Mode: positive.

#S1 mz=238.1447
• 109.065	7 = C7H9O+ (C6H11NO2 lost)
• 119.086	5 = C9H11+ (C4H9NO3 lost)
• 136.112	29 = C9H14N+ (C4H6O3 lost)
• 137.097	7 = C9H13O+ (C4H7NO2 lost)
• 148.075	18 = C9H10NO+ (C4H10O2 lost)
• 149.083	4
• 150.130	6
• 178.123	100 = C11H16NO+ (C2H4O2 lost)
• 179.127	10
• 238.145	12 = C13H20NO3+ precursor
Which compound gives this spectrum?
Likely formula C13H19NO3 ([M+H]+, ion C13H20NO3+). (p = 0.86). RT 5.4 min.

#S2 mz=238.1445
• 108.083	4
• 109.065	12 = C7H9O+ (C6H11NO2 lost)
• 119.086	7 = C9H11+ (C4H9NO3 lost)
• 121.087	3
• 136.112	24 = C9H14N+ (C4H6O3 lost)
• 137.099	4
• 148.076	20 = C9H10NO+ (C4H10O2 lost)
• 149.082	5
• 150.130	6
• 178.123	100 = C11H16NO+ (C2H4O2 lost)
• 179.126	8
• 238.144	8 = C13H20NO3+ precursor
Which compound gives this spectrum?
Likely formula C13H19NO3 ([M+H]+, ion C13H20NO3+). (p = 0.86). RT 5.4 min.

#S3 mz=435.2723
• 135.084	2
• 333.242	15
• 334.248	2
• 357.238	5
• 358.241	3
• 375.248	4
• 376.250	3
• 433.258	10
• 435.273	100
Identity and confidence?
Best ion formula, uncertain: C23H40NaO6+. A better scan would help confirm this. RT 6.3 min.

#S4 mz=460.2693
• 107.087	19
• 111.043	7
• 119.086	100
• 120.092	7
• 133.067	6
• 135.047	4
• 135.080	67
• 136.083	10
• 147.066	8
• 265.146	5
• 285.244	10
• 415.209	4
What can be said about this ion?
Fragments with one fitting formula: 119.086 C9H11+. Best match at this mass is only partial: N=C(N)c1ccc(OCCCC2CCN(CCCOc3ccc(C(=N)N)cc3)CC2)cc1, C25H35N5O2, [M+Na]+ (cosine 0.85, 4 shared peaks). RT 6.3 min.

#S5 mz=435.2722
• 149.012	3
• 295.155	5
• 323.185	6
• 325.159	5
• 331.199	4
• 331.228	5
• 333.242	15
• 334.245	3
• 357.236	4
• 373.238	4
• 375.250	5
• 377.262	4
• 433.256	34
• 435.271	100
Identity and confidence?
Best ion formula, uncertain: C23H40NaO6+. RT 6.4 min.

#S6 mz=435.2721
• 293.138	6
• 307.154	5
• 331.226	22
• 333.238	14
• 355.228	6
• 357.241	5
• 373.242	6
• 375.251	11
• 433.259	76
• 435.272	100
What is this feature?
Likely formula C23H40O6 ([M+Na]+, ion C23H40NaO6+). RT 6.4 min.

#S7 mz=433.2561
• 135.116	4
• 293.141	4 = C16H21O5+ (C7H17NaO lost)
• 317.173	3 = C17H26NaO4+ (C6H12O2 lost)
• 319.195	10
• 331.225	26 = C19H32NaO3+ (C4H6O3 lost)
• 332.229	7
• 333.164	4
• 333.240	9 = C19H34NaO3+ (C4H4O3 lost)
• 337.202	4
• 357.239	8 = C21H34NaO3+ (C2H4O3 lost)
• 375.253	8
• 431.241	5
• 433.258	100 = C23H38NaO6+ precursor
Identity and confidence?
Best ion formula, uncertain: C23H38NaO6+. A better scan would help confirm this. (p = 0.70). RT 6.4 min.

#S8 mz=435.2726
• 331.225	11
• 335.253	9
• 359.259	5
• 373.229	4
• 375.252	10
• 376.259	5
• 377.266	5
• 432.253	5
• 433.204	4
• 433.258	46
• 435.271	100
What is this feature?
Best ion formula, uncertain: C23H40NaO6+. RT 6.5 min.

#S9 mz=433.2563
• 167.022	7
• 195.135	7
• 293.136	7 = C14H22NaO5+ (C9H16O lost)
• 329.211	12
• 331.225	12 = C19H32NaO3+ (C4H6O3 lost)
• 353.214	8
• 375.255	31 = C23H35O4+ (H3NaO2 lost)
• 431.240	32
• 433.256	100 = C23H38NaO6+ precursor
Annotation?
Best ion formula, uncertain: C23H38NaO6+. (p = 0.72). RT 6.5 min.

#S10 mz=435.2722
• 295.152	3 = C14H24NaO5+ (C9H16O lost)
• 321.168	1 = C16H26NaO5+ (C7H14O lost)
• 333.240	13 = C19H34NaO3+ (C4H6O3 lost)
• 334.245	3
• 335.187	1
• 335.250	1
• 357.238	4
• 358.244	2
• 359.254	1 = C21H36NaO3+ (C2H4O3 lost)
• 375.253	4 = C21H36NaO4+ (C2H4O2 lost)
• 376.255	1
• 377.261	1
• 433.254	2
• 435.272	100 = C23H40NaO6+ precursor
Identity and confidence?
Best ion formula, uncertain: C23H40NaO6+. A better scan would help confirm this. (p = 0.78). RT 6.5 min.

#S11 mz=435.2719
• 133.066	41 = C9H9O+
• 134.069	10
• 295.153	7 = C14H24NaO5+ (C9H16O lost)
• 296.153	6
• 303.117	6
• 333.248	5
• 359.255	5 = C21H36NaO3+ (C2H4O3 lost)
• 375.254	9
• 433.262	17
• 435.272	100 = C23H40NaO6+ precursor
What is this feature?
Likely formula C23H40O6 ([M+Na]+, ion C23H40NaO6+). A better scan would help confirm this. (p = 0.89). RT 6.7 min.

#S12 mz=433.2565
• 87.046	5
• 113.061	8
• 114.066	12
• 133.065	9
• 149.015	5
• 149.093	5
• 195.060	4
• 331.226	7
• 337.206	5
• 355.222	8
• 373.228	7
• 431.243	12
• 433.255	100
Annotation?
Ion formula C23H38NaO6+; adduct and structure open. A better scan would help confirm this. RT 6.9 min.

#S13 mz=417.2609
• 133.066	4 = C9H9O+
• 315.230	14 = C19H32NaO2+ (C4H6O3 lost)
• 316.232	4
• 417.261	100 = C23H38NaO5+ precursor
Annotation?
Likely formula C23H38O5 ([M+Na]+, ion C23H38NaO5+). A better scan would help confirm this. (p = 0.89). RT 6.9 min.

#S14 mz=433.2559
• 114.068	6
• 125.020	4
• 133.066	10
• 221.081	11 = C12H13O4+
• 285.146	5 = C16H22NaO3+ (C7H16O3 lost)
• 293.141	4 = C16H21O5+ (C7H17NaO lost)
• 304.169	4
• 329.213	4 = C21H29O3+ (C2H9NaO3 lost)
• 331.223	13 = C19H32NaO3+ (C4H6O3 lost)
• 332.225	4
• 345.169	29 = C18H26NaO5+ (C5H12O lost)
• 346.169	7
• 347.171	4
• 355.226	11
• 356.226	5
• 359.188	4
• 373.234	11 = C21H34NaO4+ (C2H4O2 lost)
• 413.210	4
• 431.243	12
• 433.256	100 = C23H38NaO6+ precursor
Annotation?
Likely formula C23H38O6 ([M+Na]+, ion C23H38NaO6+). A better scan would help confirm this. (p = 0.85). RT 7.0 min.

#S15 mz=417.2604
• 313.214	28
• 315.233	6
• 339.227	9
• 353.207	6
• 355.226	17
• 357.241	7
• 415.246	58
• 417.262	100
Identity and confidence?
Neutral losses: C2H4O2 to 357.241. Candidate ion formulas, none certain: C20H37N2O7+ (score 0.36, explains 91%). RT 7.1 min.

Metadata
Source given for the study: food metagenome
Mass spectrometer: maXis
Sample: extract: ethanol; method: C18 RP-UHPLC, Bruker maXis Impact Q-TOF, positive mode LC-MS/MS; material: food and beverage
Dataset: Global Foodomics dataset 3500
